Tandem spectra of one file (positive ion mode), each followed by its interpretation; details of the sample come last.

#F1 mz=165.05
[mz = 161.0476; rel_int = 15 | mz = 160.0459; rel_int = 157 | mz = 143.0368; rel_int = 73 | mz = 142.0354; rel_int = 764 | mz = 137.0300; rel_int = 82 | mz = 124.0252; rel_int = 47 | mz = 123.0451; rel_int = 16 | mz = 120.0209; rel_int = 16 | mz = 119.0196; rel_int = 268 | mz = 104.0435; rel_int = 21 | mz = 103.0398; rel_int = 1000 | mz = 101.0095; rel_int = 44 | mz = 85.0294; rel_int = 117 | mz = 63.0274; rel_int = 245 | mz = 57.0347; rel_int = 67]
Likely magnesium adduct ion: MgC6H9N2O2+. (p = 0.52). Retention time: 601 s.

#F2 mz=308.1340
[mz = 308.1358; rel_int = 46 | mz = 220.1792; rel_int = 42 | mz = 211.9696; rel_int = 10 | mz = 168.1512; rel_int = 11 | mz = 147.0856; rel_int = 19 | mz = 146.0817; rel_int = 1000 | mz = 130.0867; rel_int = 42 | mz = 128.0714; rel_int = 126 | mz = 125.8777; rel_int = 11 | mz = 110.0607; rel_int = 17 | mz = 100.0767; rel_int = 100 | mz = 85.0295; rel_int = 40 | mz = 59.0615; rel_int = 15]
Low-mass fragments fit 146.0817 C6H12NO3+, 128.0714 C6H10NO2+, 100.0767 C5H10NO+. Retention time: 601 s.

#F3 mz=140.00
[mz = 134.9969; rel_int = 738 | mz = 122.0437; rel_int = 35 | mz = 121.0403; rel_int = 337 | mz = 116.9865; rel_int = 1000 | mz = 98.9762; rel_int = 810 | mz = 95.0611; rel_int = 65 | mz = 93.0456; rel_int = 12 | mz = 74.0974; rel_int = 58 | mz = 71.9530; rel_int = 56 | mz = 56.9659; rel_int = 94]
Likely inorganic or metal-containing ion. (p = 0.80). Retention time: 605 s.

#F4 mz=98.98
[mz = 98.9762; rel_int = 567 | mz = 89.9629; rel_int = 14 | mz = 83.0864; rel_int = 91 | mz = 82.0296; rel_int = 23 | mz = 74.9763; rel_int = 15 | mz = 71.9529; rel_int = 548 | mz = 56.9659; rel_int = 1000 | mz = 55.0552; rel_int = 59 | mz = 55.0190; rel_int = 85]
Likely inorganic or metal-containing ion. (p = 0.80). Retention time: 605 s.

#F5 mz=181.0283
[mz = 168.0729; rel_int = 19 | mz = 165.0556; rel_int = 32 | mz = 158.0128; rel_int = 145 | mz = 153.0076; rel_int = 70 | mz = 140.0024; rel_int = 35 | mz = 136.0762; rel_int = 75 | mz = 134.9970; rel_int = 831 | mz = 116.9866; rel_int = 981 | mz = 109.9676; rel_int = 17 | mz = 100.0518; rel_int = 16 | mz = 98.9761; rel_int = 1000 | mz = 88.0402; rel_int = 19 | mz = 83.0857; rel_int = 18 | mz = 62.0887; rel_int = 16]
Likely calcium adduct ion: CaC6H9N2O2+. (p = 0.89). Retention time: 606 s.

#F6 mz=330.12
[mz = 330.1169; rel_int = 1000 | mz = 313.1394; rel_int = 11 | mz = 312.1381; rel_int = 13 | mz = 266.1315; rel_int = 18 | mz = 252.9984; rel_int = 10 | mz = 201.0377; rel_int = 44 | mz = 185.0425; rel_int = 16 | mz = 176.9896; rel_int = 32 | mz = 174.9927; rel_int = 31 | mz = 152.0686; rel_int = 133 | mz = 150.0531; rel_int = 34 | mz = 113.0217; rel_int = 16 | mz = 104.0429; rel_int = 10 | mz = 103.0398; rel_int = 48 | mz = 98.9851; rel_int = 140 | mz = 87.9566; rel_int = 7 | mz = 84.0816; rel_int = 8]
Low-mass fragments fit 103.0398 C4H7O3+, 84.0816 C5H10N+. Retention time: 608 s.

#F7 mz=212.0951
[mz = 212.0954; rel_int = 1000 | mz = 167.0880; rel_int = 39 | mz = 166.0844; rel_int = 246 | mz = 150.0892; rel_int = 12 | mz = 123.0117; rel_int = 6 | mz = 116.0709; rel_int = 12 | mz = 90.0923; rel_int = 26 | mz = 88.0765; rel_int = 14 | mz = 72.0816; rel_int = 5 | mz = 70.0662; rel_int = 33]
Low-mass fragments fit 90.0923 C4H12NO+, 88.0765 C4H10NO+. Retention time: 609 s.

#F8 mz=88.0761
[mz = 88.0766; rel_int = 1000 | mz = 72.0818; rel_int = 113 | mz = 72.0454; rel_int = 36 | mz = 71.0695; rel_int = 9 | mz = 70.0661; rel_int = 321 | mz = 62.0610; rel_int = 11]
Low-mass fragments fit 72.0818 C4H10N+. Retention time: 609 s.

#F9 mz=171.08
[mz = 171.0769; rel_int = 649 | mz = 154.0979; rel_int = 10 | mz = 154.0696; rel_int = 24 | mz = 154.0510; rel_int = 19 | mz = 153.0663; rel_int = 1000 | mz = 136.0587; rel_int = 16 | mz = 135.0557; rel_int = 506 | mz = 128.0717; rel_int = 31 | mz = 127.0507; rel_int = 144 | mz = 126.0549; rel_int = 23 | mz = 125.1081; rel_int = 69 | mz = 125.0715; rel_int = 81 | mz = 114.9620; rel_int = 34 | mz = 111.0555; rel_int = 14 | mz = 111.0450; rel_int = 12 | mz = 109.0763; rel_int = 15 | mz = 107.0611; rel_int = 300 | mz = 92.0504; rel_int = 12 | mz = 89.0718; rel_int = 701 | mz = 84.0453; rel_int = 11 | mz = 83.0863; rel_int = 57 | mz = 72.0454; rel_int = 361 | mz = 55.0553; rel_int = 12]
Low-mass fragments fit 83.0863 C6H11+. Retention time: 612 s.

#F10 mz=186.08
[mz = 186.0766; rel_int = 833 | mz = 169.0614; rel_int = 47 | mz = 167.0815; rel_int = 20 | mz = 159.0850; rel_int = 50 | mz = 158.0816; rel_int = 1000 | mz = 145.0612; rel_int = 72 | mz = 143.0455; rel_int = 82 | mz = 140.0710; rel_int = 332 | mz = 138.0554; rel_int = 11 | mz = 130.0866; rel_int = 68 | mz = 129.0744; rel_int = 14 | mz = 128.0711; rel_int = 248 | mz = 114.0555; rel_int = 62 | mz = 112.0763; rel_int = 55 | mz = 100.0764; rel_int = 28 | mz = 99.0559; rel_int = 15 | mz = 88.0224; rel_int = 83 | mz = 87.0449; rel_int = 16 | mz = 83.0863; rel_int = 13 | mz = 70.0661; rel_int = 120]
Low-mass fragments fit 70.0661 C4H8N+. Retention time: 613 s.

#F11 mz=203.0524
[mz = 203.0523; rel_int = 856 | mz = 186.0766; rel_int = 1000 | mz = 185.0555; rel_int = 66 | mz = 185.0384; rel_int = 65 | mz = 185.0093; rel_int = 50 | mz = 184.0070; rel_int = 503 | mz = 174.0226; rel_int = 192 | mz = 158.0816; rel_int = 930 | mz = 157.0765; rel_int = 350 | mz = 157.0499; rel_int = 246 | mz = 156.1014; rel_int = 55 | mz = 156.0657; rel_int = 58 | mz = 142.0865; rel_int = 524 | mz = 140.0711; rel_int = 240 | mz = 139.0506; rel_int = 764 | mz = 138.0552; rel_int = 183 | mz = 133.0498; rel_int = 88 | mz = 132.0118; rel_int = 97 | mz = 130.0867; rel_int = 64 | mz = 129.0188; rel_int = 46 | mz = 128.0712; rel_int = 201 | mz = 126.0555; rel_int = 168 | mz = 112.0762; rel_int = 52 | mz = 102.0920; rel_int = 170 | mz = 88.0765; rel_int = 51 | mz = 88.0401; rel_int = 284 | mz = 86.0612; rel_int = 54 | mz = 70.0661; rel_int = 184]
Low-mass fragments fit 157.0765 C10H9N2+, 139.0506 C6H7N2O2+. Retention time: 613 s.

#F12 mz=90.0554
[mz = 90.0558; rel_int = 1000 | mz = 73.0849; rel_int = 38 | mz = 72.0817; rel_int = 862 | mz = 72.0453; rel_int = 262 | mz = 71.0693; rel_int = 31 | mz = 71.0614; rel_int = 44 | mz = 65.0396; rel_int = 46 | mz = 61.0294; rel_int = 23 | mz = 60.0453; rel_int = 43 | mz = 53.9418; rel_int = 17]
Low-mass fragments fit 72.0453 C3H6NO+, 60.0453 C2H6NO+. Retention time: 613 s.

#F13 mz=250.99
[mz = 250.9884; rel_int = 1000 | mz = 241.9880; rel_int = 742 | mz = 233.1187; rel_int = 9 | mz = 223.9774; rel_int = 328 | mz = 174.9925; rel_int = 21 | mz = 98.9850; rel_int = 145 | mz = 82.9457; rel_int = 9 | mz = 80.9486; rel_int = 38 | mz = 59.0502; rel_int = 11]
Likely inorganic or metal-containing ion. (p = 0.80). Retention time: 614 s.

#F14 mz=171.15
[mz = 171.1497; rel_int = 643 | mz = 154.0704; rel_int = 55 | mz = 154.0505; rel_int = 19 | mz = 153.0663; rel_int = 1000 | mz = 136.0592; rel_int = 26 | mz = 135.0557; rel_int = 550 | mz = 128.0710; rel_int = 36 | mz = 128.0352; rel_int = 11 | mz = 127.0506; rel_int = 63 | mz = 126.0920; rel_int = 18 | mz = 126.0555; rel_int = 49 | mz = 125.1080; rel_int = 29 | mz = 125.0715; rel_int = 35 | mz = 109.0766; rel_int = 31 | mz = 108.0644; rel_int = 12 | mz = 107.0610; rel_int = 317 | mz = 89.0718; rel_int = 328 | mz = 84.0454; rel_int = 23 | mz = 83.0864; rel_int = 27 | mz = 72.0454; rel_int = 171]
Low-mass fragments fit 89.0718 C3H9N2O+, 72.0454 C3H6NO+. Retention time: 615 s.

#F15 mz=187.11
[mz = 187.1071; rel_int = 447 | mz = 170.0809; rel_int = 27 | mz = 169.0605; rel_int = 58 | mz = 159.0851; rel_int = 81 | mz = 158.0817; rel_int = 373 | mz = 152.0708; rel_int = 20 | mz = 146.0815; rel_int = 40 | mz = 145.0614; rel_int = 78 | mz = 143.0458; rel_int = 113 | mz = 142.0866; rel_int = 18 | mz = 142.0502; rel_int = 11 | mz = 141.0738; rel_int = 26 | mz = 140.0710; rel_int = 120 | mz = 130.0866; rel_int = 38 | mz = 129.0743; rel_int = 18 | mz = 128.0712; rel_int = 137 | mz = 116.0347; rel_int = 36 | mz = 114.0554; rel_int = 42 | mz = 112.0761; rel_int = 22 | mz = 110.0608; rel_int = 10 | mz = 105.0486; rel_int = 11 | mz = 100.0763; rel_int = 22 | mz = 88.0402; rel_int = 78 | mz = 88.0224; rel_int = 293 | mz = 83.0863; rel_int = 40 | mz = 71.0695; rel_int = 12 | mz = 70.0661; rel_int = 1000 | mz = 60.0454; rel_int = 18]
Low-mass fragments fit 158.0817 C7H12NO3+, 145.0614 C5H9N2O3+, 143.0458 C5H7N2O3+, 140.0710 C7H10NO2+, 128.0712 C6H10NO2+, 88.0402 C3H6NO2+, 70.0661 C4H8N+. Possible markers: 70.0661 (proline immonium). Retention time: 615 s.

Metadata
Sample origin: Caulobacter_sp
Mass spectrometer: Q Exactive
Preparation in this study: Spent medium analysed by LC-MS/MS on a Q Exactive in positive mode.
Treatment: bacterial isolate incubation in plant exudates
Strain: URHA0033
Material: spent medium
Method: Q Exactive, positive mode, LC-MS/MS
Title: Avena isolates exudates uptake
Accession: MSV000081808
